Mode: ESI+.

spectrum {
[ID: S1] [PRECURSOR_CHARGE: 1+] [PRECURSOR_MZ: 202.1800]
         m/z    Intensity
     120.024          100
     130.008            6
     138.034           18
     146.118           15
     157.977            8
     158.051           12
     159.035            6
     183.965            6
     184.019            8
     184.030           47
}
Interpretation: Neutral losses: C4H8 to 146.118. Likely formula C11H23NO2 ([M+H]+, ion C11H24NO2+). Much of the strong signal is not assigned to this ion. Retention 460 s.

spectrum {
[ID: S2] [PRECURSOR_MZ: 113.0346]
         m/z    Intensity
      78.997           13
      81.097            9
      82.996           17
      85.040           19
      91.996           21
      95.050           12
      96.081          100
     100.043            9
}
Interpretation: Neutral losses: CO to 85.040. Ion formula probably C4H5N2O2+. A better scan would help confirm this. Much of the strong signal is not assigned to this ion. Retention 466 s.

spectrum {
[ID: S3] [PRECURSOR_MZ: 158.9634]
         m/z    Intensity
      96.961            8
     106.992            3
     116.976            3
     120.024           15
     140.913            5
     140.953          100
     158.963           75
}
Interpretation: Likely inorganic or metal-containing ion. A better scan would help confirm this. Retention 468 s.

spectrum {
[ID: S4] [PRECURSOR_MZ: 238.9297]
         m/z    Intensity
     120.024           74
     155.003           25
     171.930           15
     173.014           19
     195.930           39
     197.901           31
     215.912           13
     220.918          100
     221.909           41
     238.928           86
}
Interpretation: Likely inorganic or metal-containing ion. Retention 470 s.

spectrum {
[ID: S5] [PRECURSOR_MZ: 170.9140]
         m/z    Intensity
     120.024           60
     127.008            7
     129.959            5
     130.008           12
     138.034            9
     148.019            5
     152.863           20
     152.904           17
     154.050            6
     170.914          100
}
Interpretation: Likely inorganic or metal-containing ion. A better scan would help confirm this. Retention 473 s.

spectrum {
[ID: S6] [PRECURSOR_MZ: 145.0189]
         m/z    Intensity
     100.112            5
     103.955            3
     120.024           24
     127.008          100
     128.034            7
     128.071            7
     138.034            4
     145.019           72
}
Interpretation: Probably not a sample metabolite as such: aluminium adduct ion, AlC3H6N2O3+. Retention 477 s.

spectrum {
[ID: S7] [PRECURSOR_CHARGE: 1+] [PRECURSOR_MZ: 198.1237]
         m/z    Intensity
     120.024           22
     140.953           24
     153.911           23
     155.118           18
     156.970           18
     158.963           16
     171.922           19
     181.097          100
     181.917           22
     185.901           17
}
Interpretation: Neutral losses: NH3 to 181.097, HNCO to 155.118. Main product ions: 181.097 C9H13N2O2+, 155.118 C8H15N2O+. Likely formula C9H15N3O2 ([M+H]+, ion C9H16N3O2+). Much of the strong signal is not assigned to this ion. Retention 479 s.

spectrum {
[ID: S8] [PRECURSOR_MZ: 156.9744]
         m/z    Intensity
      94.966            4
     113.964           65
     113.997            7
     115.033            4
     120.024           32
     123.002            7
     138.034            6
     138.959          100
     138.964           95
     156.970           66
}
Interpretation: Likely inorganic or metal-containing ion. Retention 485 s.

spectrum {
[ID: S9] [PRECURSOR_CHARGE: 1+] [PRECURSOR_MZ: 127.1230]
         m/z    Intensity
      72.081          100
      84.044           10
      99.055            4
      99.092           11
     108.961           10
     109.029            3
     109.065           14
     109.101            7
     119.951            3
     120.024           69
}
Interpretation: Neutral losses: C2H4 to 99.092. Main product ions: 99.092 C5H11N2+, 72.081 C4H10N+. Likely formula C7H14N2 ([M+H]+, ion C7H15N2+). Retention 500 s.

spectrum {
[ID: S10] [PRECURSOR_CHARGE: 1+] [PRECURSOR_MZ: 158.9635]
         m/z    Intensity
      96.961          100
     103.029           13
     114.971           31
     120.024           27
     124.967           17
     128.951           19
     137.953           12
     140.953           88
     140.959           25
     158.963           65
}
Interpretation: Likely inorganic or metal-containing ion. Retention 510 s.

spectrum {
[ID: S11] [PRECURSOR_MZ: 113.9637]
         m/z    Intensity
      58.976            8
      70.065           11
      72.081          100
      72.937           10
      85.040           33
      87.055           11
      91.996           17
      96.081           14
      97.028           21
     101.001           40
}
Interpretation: Formula: undetermined. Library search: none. Retention 511 s.

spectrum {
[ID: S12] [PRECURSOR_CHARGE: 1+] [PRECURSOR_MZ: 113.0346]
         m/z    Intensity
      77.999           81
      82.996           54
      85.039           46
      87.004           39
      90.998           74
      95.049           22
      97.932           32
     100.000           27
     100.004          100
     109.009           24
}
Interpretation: Neutral losses: CO to 85.039, H2O + NH3 to 77.999. Ion formula probably C4H5N2O2+. Much of the strong signal is not assigned to this ion. Retention 534 s.

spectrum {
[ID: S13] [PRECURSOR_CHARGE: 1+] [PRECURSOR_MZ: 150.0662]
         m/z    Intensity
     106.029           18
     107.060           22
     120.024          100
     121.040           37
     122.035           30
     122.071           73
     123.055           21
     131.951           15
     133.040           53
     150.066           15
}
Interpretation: Neutral losses: NH3 to 133.040, CO to 122.071, C2H4 to 122.035, HNCO to 107.060. Main product ions: 133.040 C7H5N2O+, 123.055 C6H7N2O+, 122.071 C6H8N3+, 122.035 C5H4N3O+, 121.040 C6H5N2O+, 107.060 C6H7N2+. Likely formula C7H7N3O ([M+H]+, ion C7H8N3O+). Retention 540 s.

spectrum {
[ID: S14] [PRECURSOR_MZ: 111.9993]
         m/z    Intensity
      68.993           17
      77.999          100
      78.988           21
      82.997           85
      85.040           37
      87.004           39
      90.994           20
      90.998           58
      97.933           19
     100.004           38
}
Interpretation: Neutral losses: HNCO to 68.993. Formula: undetermined. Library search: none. Retention 541 s.

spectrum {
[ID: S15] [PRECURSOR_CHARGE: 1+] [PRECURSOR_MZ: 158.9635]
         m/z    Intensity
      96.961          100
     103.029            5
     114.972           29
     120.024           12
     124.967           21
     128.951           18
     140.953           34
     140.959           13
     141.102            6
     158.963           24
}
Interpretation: Likely inorganic or metal-containing ion. Retention 544 s.

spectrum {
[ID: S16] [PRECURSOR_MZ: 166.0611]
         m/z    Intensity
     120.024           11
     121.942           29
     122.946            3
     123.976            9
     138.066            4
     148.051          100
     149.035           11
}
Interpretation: Neutral losses: NH3 to 149.035, H2O to 148.051. Assigned ions: 149.035 C7H5N2O2+, 148.051 C7H6N3O+, 138.066 C6H8N3O+. Likely formula C7H7N3O2 ([M+H]+, ion C7H8N3O2+). Retention 559 s.

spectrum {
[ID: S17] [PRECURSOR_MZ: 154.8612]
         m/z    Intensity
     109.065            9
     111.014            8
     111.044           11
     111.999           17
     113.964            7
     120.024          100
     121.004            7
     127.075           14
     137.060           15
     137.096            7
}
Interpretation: Formula: undetermined. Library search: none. Retention 560 s.

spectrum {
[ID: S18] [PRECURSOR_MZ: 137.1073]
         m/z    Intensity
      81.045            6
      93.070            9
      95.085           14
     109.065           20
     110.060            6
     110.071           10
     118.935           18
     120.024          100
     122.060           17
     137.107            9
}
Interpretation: Assigned ions: 95.085 C7H11+, 93.070 C7H9+, 81.045 C4H5N2+. Ion formula probably C8H13N2+. Much of the strong signal is not assigned to this ion. Retention 567 s.

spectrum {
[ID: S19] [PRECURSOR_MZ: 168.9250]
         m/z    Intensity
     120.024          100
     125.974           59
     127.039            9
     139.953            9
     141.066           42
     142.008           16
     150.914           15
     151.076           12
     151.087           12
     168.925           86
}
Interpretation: Neutral losses: H2O to 150.914. Formula: undetermined. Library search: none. Retention 569 s.

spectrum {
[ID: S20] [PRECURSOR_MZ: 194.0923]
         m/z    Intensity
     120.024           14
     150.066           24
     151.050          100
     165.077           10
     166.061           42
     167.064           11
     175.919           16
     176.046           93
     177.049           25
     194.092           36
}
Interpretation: Neutral losses: C2H4 to 166.061. Fragment formulas: 166.061 C7H8N3O2+, 151.050 C7H7N2O2+, 150.066 C7H8N3O+. Ion formula probably C9H12N3O2+. Retention 578 s.

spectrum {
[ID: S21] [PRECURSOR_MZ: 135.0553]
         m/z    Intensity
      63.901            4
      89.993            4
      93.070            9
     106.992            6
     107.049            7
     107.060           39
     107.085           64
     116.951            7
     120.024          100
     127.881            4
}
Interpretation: Neutral losses: CO to 107.060. Likely formula C7H6N2O ([M+H]+, ion C7H7N2O+). Much of the strong signal is not assigned to this ion. Retention 591 s.

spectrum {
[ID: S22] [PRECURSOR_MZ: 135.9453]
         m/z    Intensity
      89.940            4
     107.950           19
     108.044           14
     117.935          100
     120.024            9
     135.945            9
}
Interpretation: Likely inorganic or metal-containing ion. Retention 602 s.

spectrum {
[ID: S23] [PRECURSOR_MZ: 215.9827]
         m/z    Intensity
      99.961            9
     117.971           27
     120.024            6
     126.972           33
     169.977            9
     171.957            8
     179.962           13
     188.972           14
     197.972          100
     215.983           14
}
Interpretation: Likely inorganic or metal-containing ion. Retention 603 s.

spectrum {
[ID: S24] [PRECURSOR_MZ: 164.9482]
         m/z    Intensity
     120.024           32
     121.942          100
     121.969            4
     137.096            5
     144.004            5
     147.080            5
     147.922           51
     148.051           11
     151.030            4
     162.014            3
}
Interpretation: Likely inorganic or metal-containing ion. Retention 621 s.

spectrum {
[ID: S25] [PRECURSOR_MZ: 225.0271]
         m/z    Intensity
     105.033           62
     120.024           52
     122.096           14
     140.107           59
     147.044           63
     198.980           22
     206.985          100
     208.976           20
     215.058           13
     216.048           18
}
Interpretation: Formula: undetermined. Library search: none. Retention 622 s.

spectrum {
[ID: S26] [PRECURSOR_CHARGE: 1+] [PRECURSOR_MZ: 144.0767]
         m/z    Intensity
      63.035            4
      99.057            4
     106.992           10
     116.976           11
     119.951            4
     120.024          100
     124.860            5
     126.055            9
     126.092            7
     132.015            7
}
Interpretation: Ion formula probably C5H10N3O2+. Much of the strong signal is not assigned to this ion. Retention 625 s.

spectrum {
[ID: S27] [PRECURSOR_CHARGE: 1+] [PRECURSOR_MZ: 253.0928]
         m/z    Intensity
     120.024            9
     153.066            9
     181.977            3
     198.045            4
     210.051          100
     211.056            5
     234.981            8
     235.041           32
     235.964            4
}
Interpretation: Fragments: 210.051 C8H8N3O4+, 153.066 C7H9N2O2+. Likely formula C10H12N4O4 ([M+H]+, ion C10H13N4O4+). Retention 626 s.

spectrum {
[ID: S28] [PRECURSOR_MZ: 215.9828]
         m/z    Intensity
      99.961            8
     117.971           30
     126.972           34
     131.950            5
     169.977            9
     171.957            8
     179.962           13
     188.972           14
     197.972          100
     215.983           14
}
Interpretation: Likely inorganic or metal-containing ion. Retention 634 s.

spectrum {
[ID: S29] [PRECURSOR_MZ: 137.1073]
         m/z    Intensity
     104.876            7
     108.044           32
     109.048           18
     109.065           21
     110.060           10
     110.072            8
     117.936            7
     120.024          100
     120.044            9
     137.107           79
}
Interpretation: Ion formula probably C8H13N2+. Much of the strong signal is not assigned to this ion. Retention 635 s.

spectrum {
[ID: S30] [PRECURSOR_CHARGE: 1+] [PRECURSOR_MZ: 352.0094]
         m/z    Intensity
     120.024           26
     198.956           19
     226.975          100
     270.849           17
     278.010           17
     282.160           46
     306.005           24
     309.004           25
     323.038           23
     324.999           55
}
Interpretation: Neutral losses: HCN to 324.999, HNCO to 309.004, CH2O2 to 306.005, C2H2O3 to 278.010. Formula: undetermined. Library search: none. Retention 647 s.

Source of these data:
Source given for the study: environmental samples
Mass spectrometer: LTQ Orbitrap Velos Pro
Preparation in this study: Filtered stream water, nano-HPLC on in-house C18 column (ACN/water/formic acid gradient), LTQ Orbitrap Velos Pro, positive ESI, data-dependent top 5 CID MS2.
Treatment: DBNPA biocide
Setting: Laurel stream
Material: stream water
Time: day 14
Health: hydraulic fracturing impacted
Microcosm type: abiotic
Study: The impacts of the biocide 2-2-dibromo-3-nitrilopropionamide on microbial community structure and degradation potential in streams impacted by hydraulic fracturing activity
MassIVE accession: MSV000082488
